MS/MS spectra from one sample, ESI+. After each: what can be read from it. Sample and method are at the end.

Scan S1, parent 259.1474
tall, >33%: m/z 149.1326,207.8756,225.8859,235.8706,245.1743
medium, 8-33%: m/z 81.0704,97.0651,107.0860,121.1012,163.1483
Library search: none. No confident formula. By mass alone: 163.1483 C12H19+, 149.1326 C11H17+, 121.1012 C9H13+, 107.0860 C8H11+, 97.0651 C6H9O+, 81.0704 C6H9+. Retention time: 16.4 min.

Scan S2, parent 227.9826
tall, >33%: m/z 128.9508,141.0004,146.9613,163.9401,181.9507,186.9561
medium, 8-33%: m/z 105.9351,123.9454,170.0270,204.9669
Reads as inorganic or metal-containing ion. Retention time: 16.4 min.

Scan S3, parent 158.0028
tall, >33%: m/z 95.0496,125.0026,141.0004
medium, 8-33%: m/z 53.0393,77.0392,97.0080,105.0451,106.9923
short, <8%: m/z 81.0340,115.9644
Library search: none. No confident formula. By mass alone: 77.0392 C6H5+. Retention time: 16.4 min.

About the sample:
Source given for the study: environmental samples
Preparation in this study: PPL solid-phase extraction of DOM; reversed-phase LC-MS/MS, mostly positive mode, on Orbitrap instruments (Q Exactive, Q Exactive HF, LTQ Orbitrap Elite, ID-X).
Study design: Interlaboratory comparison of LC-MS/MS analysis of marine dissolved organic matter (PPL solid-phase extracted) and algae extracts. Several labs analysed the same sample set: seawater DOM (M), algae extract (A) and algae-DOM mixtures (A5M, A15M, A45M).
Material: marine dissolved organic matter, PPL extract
Extract: PPL solid-phase extraction
Method: laboratory 8
Study: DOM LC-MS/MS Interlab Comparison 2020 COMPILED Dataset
